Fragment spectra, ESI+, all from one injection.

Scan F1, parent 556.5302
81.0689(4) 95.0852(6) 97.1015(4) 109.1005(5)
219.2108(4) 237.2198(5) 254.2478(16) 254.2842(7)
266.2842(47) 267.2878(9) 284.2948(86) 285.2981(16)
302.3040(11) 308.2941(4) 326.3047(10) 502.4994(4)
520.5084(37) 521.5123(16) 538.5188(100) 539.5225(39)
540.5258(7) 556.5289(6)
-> Likely the lipid Cer 34:0;O3 (C34H69NO4, [M+H]+). tR 10.1 min.
Annotated peaks: 556.5289 C34H70NO4+ precursor; 538.5188 C34H68NO3+ (H2O lost); 520.5084 C34H66NO2+ (2 H2O lost); 326.3047 C20H40NO2+; 302.3040 C18H40NO2+; 284.2948 C18H38NO+; 266.2842 C18H36N+; 254.2842 C17H36N+; 254.2478 C16H32NO+; 237.2198 C16H29O+; 219.2108 C16H27+; 109.1005 C8H13+; 95.0852 C7H11+

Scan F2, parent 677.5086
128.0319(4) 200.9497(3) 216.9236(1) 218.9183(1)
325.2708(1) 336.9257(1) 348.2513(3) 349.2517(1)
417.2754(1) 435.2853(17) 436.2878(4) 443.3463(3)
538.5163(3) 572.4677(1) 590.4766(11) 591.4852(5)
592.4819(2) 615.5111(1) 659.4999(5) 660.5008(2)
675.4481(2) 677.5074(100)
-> Likely formula C37H70N2O7 ([M+Na]+, ion C37H70N2NaO7+). tR 10.1 min.

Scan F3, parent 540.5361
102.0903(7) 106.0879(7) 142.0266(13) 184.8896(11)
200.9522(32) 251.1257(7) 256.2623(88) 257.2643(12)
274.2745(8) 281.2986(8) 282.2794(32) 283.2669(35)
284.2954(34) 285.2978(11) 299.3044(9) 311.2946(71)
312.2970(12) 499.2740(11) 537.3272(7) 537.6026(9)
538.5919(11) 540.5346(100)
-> Best ion formula, uncertain: C34H70NO3+. This scan alone may not settle the call. tR 9.6 min.
Annotated peaks: 540.5346 C34H70NO3+ precursor; 311.2946 C20H39O2+; 284.2954 C18H38NO+; 282.2794 C18H36NO+; 274.2745 C16H36NO2+; 256.2623 C16H34NO+; 102.0903 C5H12NO+

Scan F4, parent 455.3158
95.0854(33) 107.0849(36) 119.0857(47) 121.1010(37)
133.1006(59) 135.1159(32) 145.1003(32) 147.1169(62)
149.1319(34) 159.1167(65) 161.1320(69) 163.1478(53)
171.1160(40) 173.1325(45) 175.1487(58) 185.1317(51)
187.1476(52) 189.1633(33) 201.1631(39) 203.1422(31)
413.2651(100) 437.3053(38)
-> Best ion formula, uncertain: C29H43O4+. tR 5.6 min.
Annotated peaks: 437.3053 C29H41O3+ (H2O lost); 203.1422 C14H19O+; 201.1631 C15H21+; 189.1633 C14H21+; 187.1476 C14H19+; 185.1317 C14H17+; 175.1487 C13H19+; 173.1325 C13H17+; 171.1160 C13H15+; 163.1478 C12H19+; 161.1320 C12H17+; 159.1167 C12H15+; 149.1319 C11H17+; 147.1169 C11H15+; 145.1003 C11H13+; 135.1159 C10H15+; 133.1006 C10H13+; 121.1010 C9H13+; 119.0857 C9H11+; 107.0849 C8H11+; 95.0854 C7H11+

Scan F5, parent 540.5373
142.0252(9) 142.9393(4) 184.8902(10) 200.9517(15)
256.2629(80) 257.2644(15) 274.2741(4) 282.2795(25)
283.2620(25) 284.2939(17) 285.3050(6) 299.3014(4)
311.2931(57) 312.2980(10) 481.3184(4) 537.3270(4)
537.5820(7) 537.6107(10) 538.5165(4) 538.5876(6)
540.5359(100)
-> Best ion formula, uncertain: C34H70NO3+. This scan alone may not settle the call. tR 9.5 min.
Annotated peaks: 540.5359 C34H70NO3+ precursor; 311.2931 C20H39O2+; 284.2939 C18H38NO+; 283.2620 C18H35O2+; 282.2795 C18H36NO+; 274.2741 C16H36NO2+; 256.2629 C16H34NO+

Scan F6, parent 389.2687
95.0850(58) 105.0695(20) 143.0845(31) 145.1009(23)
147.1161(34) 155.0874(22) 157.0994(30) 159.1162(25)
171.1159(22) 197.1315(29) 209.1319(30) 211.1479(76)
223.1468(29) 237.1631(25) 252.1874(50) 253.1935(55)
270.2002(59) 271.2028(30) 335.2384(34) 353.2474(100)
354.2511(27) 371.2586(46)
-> Likely formula C24H40O6 ([M+H-2H2O]+, ion C24H37O4+). Class: Steroids and steroid derivatives. tR 4.4 min.
Structure candidates for C24H40O6 [M+H-2H2O]+, most likely first: 0.19 CC(CCC(=O)O)C1C(O)CC2C3C(O)C(O)C4CC(O)CCC4(C)C3CCC21C (in silico); 0.81 not listed
Annotated peaks: 371.2586 C24H35O3+ (H2O lost); 353.2474 C24H33O2+ (2 H2O lost); 253.1935 C19H25+; 252.1874 C19H24+•; 211.1479 C16H19+; 209.1319 C16H17+; 197.1315 C15H17+; 171.1159 C13H15+; 159.1162 C12H15+; 147.1161 C11H15+; 145.1009 C11H13+; 143.0845 C11H11+; 105.0695 C8H9+; 95.0850 C7H11+

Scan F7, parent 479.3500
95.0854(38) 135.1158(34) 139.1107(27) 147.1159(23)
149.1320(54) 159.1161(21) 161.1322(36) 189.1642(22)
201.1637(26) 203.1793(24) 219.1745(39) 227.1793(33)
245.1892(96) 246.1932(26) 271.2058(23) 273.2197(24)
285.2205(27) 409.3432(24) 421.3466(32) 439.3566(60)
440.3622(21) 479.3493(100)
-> Low-mass fragments fit 161.1322 C12H17+, 159.1161 C12H15+, 149.1320 C11H17+, 147.1159 C11H15+, 135.1158 C10H15+, 95.0854 C7H11+. Tentative formulas, best first: C32H47O3+ (score 0.12, explains 87%). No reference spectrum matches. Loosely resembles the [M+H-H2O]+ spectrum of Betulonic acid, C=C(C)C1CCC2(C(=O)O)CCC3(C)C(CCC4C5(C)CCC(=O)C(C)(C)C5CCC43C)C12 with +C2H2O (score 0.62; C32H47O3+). tR 7.4 min.

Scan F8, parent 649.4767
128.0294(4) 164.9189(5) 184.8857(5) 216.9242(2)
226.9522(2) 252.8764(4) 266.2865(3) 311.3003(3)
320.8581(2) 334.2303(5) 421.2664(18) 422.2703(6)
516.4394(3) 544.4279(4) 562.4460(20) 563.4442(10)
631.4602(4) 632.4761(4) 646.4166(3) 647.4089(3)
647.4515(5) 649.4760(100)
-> The ion is C35H66N2NaO7+. This scan alone may not settle the call. tR 9.7 min.

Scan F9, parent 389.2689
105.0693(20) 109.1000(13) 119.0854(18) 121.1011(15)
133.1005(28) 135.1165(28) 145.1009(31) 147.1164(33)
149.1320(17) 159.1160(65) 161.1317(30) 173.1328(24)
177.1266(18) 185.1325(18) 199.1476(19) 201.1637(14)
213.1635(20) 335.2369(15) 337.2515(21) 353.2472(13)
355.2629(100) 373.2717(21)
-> The ion is C24H37O4+. Class: Steroids and steroid derivatives. tR 4.9 min.
Annotated peaks: 353.2472 C24H33O2+ (2 H2O lost); 335.2369 C24H31O+ (3 H2O lost); 213.1635 C16H21+; 201.1637 C15H21+; 199.1476 C15H19+; 185.1325 C14H17+; 177.1266 C12H17O+; 173.1328 C13H17+; 161.1317 C12H17+; 159.1160 C12H15+; 149.1320 C11H17+; 147.1164 C11H15+; 145.1009 C11H13+; 135.1165 C10H15+; 133.1005 C10H13+; 121.1011 C9H13+; 119.0854 C9H11+; 109.1000 C8H13+; 105.0693 C8H9+

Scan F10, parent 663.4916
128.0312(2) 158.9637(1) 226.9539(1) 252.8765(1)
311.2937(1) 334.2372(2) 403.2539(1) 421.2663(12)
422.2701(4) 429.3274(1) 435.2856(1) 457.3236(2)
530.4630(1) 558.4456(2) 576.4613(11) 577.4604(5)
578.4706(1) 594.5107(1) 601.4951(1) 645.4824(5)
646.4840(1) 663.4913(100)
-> Tentatively Topostin D (D640), CCCCCCCCCCCCCC(CC(=O)NCC(=O)NC(CO)C(=O)O)OC(=O)CCCCCCCCCCCC(C)C or a related isomer (C36H68N2O7, [M+Na]+). Class: Carboxylic acids and derivatives. tR 9.8 min.
Structure candidates for C36H68N2O7 [M+Na]+, most likely first: 0.30 CC(C)CCCCCCCCCCCC(=O)OC(CCCCCCCCCCC(C)C)CC(=O)NCC(=O)NC(CO)C(=O)O; 0.11 Topostin D (D640), CCCCCCCCCCCCCC(CC(=O)NCC(=O)NC(CO)C(=O)O)OC(=O)CCCCCCCCCCCC(C)C; 0.04 NAGlySer 15:0/16:0, CCCCCCCCCCCCCCC(=O)OC(CCCCCCCC)CCCCCCC(=O)NCC(=O)NC(CO)C(=O)O; 0.03 CC(C)CCCCCCCCCCCC(CC(=O)NCC(=O)NC(CO)C(=O)O)OC(=O)CCCCCCCCCCC(C)C (in silico); 0.52 not listed
Annotated peaks: 663.4913 C36H68N2NaO7+ precursor; 645.4824 C36H66N2NaO6+ (H2O lost); 594.5107 C36H68NO5+ (NNaO2 lost); 558.4456 C33H61NNaO4+; 457.3236 C22H46N2NaO6+; 429.3274 C21H46N2NaO5+; 421.2663 C21H38N2NaO5+; 334.2372 C20H32NO3+; 311.2937 C20H39O2+; 128.0312 C3H7NNaO3+

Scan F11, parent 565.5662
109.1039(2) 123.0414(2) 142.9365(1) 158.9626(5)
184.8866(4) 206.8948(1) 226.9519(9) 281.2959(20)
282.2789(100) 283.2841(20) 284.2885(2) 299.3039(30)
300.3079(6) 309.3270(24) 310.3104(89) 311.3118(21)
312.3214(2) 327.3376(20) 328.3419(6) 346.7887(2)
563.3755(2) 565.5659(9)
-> [M+H]+ of C36H72N2O2; probably N-[2-(hexadecanoylamino)ethyl]octadecanamide, CCCCCCCCCCCCCCCCCC(=O)NCCNC(=O)CCCCCCCCCCCCCCC or a near isomer. Class: Fatty Acyls. tR 9.6 min.
Structure candidates for C36H72N2O2 [M+H]+, most likely first: 0.73 N-[2-(hexadecanoylamino)ethyl]octadecanamide, CCCCCCCCCCCCCCCCCC(=O)NCCNC(=O)CCCCCCCCCCCCCCC; 0.27 not listed
Annotated peaks: 565.5659 C36H73N2O2+ precursor; 327.3376 C20H43N2O+; 310.3104 C20H40NO+; 309.3270 C20H41N2+; 299.3039 C18H39N2O+; 282.2789 C18H36NO+; 281.2959 C18H37N2+

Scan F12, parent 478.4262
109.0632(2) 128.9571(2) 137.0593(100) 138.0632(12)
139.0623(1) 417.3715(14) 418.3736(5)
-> Best ion formula, uncertain: C30H56NO3+. This scan alone may not settle the call. tR 8.1 min.
Annotated peaks: 417.3715 C28H49O2+ (C2H7NO lost); 137.0593 C8H9O2+

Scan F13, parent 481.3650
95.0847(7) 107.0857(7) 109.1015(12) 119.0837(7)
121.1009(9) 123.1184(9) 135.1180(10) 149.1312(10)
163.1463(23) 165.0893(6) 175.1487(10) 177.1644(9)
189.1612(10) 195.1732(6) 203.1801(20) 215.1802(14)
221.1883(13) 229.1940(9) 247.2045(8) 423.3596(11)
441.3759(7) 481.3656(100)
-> Low-mass fragments fit 121.1009 C9H13+, 109.1015 C8H13+, 107.0857 C8H11+, 95.0847 C7H11+. No confident formula. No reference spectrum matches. tR 7.3 min.

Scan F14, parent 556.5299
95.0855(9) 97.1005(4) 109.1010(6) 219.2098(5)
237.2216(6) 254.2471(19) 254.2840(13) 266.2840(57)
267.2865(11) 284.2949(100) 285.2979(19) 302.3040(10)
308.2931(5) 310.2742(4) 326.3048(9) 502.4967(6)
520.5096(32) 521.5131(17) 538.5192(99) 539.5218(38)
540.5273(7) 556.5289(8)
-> Likely the lipid Cer 34:0;O3 (C34H69NO4, [M+H]+). tR 10.2 min.
Annotated peaks: 556.5289 C34H70NO4+ precursor; 538.5192 C34H68NO3+ (H2O lost); 520.5096 C34H66NO2+ (2 H2O lost); 502.4967 C34H64NO+ (3 H2O lost); 326.3048 C20H40NO2+; 302.3040 C18H40NO2+; 284.2949 C18H38NO+; 266.2840 C18H36N+; 254.2840 C17H36N+; 254.2471 C16H32NO+; 237.2216 C16H29O+; 219.2098 C16H27+; 109.1010 C8H13+; 97.1005 C7H13+; 95.0855 C7H11+

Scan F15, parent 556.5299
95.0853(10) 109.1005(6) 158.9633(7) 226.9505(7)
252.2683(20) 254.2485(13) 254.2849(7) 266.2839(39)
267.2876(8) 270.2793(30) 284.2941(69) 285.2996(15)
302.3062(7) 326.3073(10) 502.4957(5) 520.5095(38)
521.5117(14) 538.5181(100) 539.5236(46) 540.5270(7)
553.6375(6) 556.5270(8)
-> Likely the lipid Cer 34:0;O3 (C34H69NO4, [M+H]+). tR 10.1 min.
Annotated peaks: 556.5270 C34H70NO4+ precursor; 538.5181 C34H68NO3+ (H2O lost); 520.5095 C34H66NO2+ (2 H2O lost); 502.4957 C34H64NO+ (3 H2O lost); 302.3062 C18H40NO2+; 284.2941 C18H38NO+; 270.2793 C17H36NO+; 266.2839 C18H36N+; 254.2849 C17H36N+; 254.2485 C16H32NO+; 252.2683 C17H34N+; 109.1005 C8H13+; 95.0853 C7H11+

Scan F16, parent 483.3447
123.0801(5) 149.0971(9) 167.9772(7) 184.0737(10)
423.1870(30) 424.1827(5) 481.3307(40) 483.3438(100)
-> The ion is C29H48NaO4+. Another ion of the same compound would help confirm this. tR 6.1 min.

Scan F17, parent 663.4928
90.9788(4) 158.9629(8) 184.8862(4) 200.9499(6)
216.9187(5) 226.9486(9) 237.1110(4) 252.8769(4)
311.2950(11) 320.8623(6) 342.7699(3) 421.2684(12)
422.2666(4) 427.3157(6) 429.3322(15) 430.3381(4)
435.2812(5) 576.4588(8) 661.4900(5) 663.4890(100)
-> Tentatively Topostin D (D640), CCCCCCCCCCCCCC(CC(=O)NCC(=O)NC(CO)C(=O)O)OC(=O)CCCCCCCCCCCC(C)C or a related isomer (C36H68N2O7, [M+Na]+). Class: Carboxylic acids and derivatives. This scan alone may not settle the call. tR 9.8 min.
Structure candidates for C36H68N2O7 [M+Na]+, most likely first: 0.30 CC(C)CCCCCCCCCCCC(=O)OC(CCCCCCCCCCC(C)C)CC(=O)NCC(=O)NC(CO)C(=O)O; 0.10 Topostin D (D640), CCCCCCCCCCCCCC(CC(=O)NCC(=O)NC(CO)C(=O)O)OC(=O)CCCCCCCCCCCC(C)C; 0.04 NAGlySer 15:0/16:0, CCCCCCCCCCCCCCC(=O)OC(CCCCCCCC)CCCCCCC(=O)NCC(=O)NC(CO)C(=O)O; 0.03 CC(C)CCCCCCCCCCCC(CC(=O)NCC(=O)NC(CO)C(=O)O)OC(=O)CCCCCCCCCCC(C)C (in silico); 0.53 not listed
Annotated peaks: 663.4890 C36H68N2NaO7+ precursor; 435.2812 C22H40N2NaO5+; 421.2684 C21H38N2NaO5+; 311.2950 C20H39O2+; 237.1110 C13H17O4+; 90.9788 C3NaO2+

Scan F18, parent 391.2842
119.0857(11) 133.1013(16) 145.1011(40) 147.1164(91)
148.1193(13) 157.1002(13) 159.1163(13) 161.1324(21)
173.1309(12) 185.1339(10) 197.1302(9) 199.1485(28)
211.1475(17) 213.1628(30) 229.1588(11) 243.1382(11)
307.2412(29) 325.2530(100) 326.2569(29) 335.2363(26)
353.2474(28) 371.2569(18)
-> [M+H]+ of C24H38O4; best candidate, uncertain: 12-Ketolithocholic acid, CC(CCC(=O)O)C1CCC2C3CCC4CC(O)CCC4(C)C3CC(=O)C12C. Class: Steroids and steroid derivatives. tR 5.7 min.
Structure candidates for C24H38O4 [M+H]+, most likely first: 0.50 12-Ketolithocholic acid, CC(CCC(=O)O)C1CCC2C3CCC4CC(O)CCC4(C)C3CC(=O)C12C; 0.04 7beta-Hydroxy-12-oxo-5beta-cholan-24-oic Acid, CC(CCC(=O)O)C1CCC2C3C(O)CC4CCCCC4(C)C3CC(=O)C12C; 0.46 not listed
Annotated peaks: 325.2530 C23H33O+ (CH6O3 lost); 307.2412 C23H31+ (CH8O4 lost); 229.1588 C16H21O+; 213.1628 C16H21+; 211.1475 C16H19+; 199.1485 C15H19+; 161.1324 C12H17+; 159.1163 C12H15+; 157.1002 C12H13+; 147.1164 C11H15+; 145.1011 C11H13+; 133.1013 C10H13+; 119.0857 C9H11+

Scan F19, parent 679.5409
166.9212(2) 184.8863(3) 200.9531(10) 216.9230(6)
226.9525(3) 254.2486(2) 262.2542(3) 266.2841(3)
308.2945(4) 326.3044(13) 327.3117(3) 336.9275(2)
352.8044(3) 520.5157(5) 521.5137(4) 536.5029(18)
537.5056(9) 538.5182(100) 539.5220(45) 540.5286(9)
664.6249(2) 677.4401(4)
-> A weak lead: PE-Cer 34:0;O3, C36H75N2O7P, [M+H]+. This scan alone may not settle the call. tR 9.7 min.
Annotated peaks: 538.5182 C34H68NO3+; 536.5029 C34H66NO3+; 326.3044 C20H40NO2+

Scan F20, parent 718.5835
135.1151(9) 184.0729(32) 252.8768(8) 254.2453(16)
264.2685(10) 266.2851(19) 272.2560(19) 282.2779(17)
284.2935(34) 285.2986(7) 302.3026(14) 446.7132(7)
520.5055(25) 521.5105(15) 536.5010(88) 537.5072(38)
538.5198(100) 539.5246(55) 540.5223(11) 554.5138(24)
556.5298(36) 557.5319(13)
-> Neutral losses: C6H10O5 to 556.5298, C6H12O6 to 538.5198. No confident formula. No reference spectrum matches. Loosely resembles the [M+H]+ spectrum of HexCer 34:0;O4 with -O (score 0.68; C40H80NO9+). tR 9.4 min.

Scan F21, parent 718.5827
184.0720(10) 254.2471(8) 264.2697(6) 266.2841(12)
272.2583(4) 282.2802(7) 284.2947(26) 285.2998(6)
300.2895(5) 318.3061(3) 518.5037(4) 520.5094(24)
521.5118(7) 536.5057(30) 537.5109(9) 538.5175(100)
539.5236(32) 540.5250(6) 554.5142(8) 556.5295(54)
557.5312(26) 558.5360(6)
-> Likely the lipid HexCer 34:0;O3 (C40H79NO9, [M+H]+). tR 9.4 min.
Annotated peaks: 556.5295 C34H70NO4+; 554.5142 C34H68NO4+; 538.5175 C34H68NO3+; 520.5094 C34H66NO2+; 300.2895 C18H38NO2+; 284.2947 C18H38NO+; 272.2583 C16H34NO2+; 266.2841 C18H36N+; 254.2471 C16H32NO+

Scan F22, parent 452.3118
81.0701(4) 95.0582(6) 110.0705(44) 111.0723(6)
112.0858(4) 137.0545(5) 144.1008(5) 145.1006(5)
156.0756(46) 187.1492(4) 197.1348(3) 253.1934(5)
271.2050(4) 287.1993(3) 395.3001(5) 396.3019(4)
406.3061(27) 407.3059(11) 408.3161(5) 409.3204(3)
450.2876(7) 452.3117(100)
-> Likely formula C24H41N3O5 ([M+H]+, ion C24H42N3O5+). This scan alone may not settle the call. tR 4.3 min.
Structure candidates for C24H41N3O5 [M+H]+, most likely first: 0.09 O=C(O)CCCCCCCCCCCCCCCCC(=O)NC(Cc1cnc[nH]1)C(=O)O (in silico); 0.05 O=C(CCCCCCCC1OC1CCCCCCCCO)NC(Cc1cnc[nH]1)C(=O)O (in silico); 0.86 not listed
Annotated peaks: 452.3117 C24H42N3O5+ precursor; 406.3061 C23H40N3O3+ (CH2O2 lost); 287.1993 C19H27O2+; 271.2050 C19H27O+; 156.0756 C6H10N3O2+; 145.1006 C11H13+; 144.1008 C7H14NO2+; 137.0545 C3H9N2O4+; 112.0858 C5H10N3+; 110.0705 C5H8N3+; 81.0701 C6H9+

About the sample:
Source: Mus musculus
Acquired on: maXis
Run details: material: feces; method: C18 reverse phase, positive ESI, Bruker maXis Impact; extract: 50% methanol; health: healthy; sex: male; treatment: Salmonella infection; time: day 10
Data set: SEED - Mouse Fecal Samples
Tags: mouse, fecal, CMI, SEED
Accession: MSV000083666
